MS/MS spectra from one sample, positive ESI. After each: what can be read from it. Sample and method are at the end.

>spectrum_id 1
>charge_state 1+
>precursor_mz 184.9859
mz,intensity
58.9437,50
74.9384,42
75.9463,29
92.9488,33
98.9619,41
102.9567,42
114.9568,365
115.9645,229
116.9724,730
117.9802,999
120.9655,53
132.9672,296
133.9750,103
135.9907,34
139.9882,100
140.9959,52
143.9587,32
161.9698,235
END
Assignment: Likely inorganic or metal-containing ion. tR 408 s.

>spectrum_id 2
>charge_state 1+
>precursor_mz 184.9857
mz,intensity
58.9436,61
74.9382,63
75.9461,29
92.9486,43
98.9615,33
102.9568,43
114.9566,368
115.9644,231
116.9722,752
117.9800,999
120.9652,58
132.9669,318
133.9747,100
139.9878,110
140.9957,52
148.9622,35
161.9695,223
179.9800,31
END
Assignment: Likely inorganic or metal-containing ion. tR 403 s.

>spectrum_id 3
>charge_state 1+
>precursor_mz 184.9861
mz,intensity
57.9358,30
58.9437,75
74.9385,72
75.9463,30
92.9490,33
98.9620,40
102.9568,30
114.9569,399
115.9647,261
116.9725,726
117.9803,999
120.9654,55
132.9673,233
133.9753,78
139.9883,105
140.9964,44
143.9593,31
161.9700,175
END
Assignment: Likely inorganic or metal-containing ion. tR 391 s.

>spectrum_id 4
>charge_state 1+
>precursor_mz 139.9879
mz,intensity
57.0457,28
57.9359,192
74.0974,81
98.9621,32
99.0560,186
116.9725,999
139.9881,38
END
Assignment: Likely inorganic or metal-containing ion. A better scan would help confirm this. tR 385 s.

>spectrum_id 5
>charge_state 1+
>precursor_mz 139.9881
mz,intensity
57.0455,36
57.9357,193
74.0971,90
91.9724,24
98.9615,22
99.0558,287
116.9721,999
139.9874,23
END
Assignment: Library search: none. No confident formula. tR 395 s.

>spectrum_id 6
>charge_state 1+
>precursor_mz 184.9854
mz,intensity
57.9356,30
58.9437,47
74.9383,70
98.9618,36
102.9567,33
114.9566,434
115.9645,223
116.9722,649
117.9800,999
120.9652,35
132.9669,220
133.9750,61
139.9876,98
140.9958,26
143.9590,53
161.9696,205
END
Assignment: Likely inorganic or metal-containing ion. tR 406 s.

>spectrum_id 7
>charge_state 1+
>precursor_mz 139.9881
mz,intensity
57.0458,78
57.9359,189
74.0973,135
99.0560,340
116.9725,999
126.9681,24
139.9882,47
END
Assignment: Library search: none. No confident formula. tR 409 s.

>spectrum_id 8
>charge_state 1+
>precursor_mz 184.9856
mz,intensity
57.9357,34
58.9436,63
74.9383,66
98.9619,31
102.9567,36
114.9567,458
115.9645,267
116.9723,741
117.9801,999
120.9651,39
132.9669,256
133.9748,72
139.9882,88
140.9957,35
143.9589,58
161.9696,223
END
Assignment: Likely inorganic or metal-containing ion. tR 401 s.

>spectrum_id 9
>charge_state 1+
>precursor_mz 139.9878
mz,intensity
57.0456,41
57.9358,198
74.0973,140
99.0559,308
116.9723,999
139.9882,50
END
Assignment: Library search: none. No confident formula. tR 397 s.

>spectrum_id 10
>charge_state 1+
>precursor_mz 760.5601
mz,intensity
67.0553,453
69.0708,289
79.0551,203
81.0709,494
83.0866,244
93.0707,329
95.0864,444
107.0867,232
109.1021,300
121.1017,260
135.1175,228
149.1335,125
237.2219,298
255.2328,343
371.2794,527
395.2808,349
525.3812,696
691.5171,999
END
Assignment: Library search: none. No confident formula. By mass alone: 149.1335 C11H17+, 135.1175 C10H15+, 121.1017 C9H13+, 109.1021 C8H13+, 95.0864 C7H11+, 93.0707 C7H9+, 79.0551 C6H7+, 69.0708 C5H9+. tR 404 s.

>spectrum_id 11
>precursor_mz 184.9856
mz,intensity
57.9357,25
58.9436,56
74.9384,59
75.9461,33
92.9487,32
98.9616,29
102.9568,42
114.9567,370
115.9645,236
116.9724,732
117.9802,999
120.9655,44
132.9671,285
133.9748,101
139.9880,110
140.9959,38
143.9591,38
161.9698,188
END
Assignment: Likely inorganic or metal-containing ion. tR 388 s.

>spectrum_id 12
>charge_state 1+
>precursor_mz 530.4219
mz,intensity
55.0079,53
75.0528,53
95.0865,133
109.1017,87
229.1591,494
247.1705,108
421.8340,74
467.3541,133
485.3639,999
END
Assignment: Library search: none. Tentative formulas, best first: C33H56NO4+ (81% of fragment height). By mass alone: 109.1017 C8H13+, 95.0865 C7H11+. tR 390 s.

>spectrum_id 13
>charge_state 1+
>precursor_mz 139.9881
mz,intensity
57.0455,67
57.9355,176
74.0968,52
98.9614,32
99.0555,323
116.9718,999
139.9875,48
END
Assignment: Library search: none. No confident formula. tR 402 s.

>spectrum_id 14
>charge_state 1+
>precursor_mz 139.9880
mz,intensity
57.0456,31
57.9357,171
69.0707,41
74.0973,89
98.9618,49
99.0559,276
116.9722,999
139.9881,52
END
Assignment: Likely inorganic or metal-containing ion. A better scan would help confirm this. tR 392 s.

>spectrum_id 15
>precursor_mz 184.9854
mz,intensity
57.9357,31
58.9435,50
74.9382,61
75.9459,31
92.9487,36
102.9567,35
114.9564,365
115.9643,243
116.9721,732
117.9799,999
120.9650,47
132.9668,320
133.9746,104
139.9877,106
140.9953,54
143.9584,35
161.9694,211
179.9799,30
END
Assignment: Likely inorganic or metal-containing ion. tR 395 s.

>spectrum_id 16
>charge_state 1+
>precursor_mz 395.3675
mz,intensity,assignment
57.0709,180,C4H9+
67.0552,146,C5H7+
69.0708,210,C5H9+
71.0864,162,C5H11+
81.0707,517,C6H9+
83.0861,125,C6H11+
93.0705,123,C7H9+
95.0863,310,C7H11+
97.1016,141,C7H13+
105.0704,200,C8H9+
107.0863,167,C8H11+
109.1016,210,C8H13+
131.0856,169,C10H11+
133.1015,295,C10H13+
145.1013,530,C11H13+
147.1170,281,C11H15+
159.1170,345,C12H15+
395.3676,999,precursor
END
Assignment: C29H47+; most likely C29H50O2 as [M+H-2H2O]+. No structure assigned. Class: Steroids and steroid derivatives. tR 389 s.

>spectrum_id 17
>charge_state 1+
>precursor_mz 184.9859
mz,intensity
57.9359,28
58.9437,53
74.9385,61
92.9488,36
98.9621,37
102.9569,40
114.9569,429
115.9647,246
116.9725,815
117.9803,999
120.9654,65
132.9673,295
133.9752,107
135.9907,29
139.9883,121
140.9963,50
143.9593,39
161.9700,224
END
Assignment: Likely inorganic or metal-containing ion. tR 383 s.

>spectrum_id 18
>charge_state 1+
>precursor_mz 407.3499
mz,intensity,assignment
57.0707,97,C4H9+
69.0342,82,C4H5O+
69.0705,88,C5H9+
71.0863,105,C5H11+
81.0706,178,C6H9+
83.0861,96,C6H11+
95.0860,188,C7H11+
97.1015,86,C7H13+
107.0859,98,C8H11+
109.1014,111,C8H13+
121.1015,71,C9H13+
123.0441,162,C7H7O2+
125.0598,95,C7H9O2+
137.0598,74,C8H9O2+
147.1168,75,C11H15+
193.1222,73,C12H17O2+
389.3408,201,
407.3525,999,precursor
END
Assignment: The ion is C26H47O3+. tR 405 s.

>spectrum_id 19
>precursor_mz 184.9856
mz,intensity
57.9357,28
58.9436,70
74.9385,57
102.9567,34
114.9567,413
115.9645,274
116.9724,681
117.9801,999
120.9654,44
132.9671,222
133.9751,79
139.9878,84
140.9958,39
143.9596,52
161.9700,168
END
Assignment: Likely inorganic or metal-containing ion. tR 398 s.

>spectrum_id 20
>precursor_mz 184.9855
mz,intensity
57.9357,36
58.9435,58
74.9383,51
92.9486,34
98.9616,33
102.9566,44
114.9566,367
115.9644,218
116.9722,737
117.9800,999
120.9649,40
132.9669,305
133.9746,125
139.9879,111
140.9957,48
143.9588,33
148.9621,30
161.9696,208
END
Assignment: Likely inorganic or metal-containing ion. tR 393 s.

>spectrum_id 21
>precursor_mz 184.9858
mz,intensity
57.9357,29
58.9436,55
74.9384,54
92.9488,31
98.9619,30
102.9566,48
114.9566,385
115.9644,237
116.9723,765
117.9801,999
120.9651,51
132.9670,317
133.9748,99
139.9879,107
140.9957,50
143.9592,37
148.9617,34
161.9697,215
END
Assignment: Likely inorganic or metal-containing ion. tR 386 s.

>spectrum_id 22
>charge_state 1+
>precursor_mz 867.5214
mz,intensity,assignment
110.0002,49,
117.0863,46,
147.0440,63,C9H7O2+
211.0590,77,C8H12NaO5+
233.1155,72,C12H18NaO3+
273.9306,49,
377.4426,94,
400.7688,47,
408.3781,51,C30H48+•
435.8253,55,
497.2931,63,C30H41O6+
556.2974,78,
583.3251,60,C32H48NaO8+
596.8160,53,
640.3940,262,C36H57NaO8+•
849.5114,194,C48H74NaO11+ (H2O lost)
860.1699,61,
867.5207,999,precursor
END
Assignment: Ion formula probably C48H76NaO12+. tR 392 s.

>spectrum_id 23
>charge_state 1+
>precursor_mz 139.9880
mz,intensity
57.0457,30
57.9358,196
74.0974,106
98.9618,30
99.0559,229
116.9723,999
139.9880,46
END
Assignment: Likely inorganic or metal-containing ion. A better scan would help confirm this. tR 387 s.

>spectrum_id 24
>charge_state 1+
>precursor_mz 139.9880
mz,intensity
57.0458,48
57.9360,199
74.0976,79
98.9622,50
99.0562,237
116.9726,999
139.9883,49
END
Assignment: Likely inorganic or metal-containing ion. A better scan would help confirm this. tR 390 s.

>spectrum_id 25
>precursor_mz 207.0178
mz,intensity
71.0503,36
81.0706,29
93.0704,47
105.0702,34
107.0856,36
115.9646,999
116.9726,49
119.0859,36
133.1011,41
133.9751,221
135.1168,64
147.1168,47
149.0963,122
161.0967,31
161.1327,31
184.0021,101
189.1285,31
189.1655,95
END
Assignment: Likely inorganic or metal-containing ion. tR 385 s.

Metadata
Organism: Astrotrichilia valiandra
Acquired on: Q Exactive
Preparation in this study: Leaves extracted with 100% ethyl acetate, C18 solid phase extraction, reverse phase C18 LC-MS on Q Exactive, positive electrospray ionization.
Material: leaves
Method: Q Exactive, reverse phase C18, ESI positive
Extract: ethyl acetate (100%)
Data set: sdiv ecometabolomics toydataset
Tags: ecometabolomics
MassIVE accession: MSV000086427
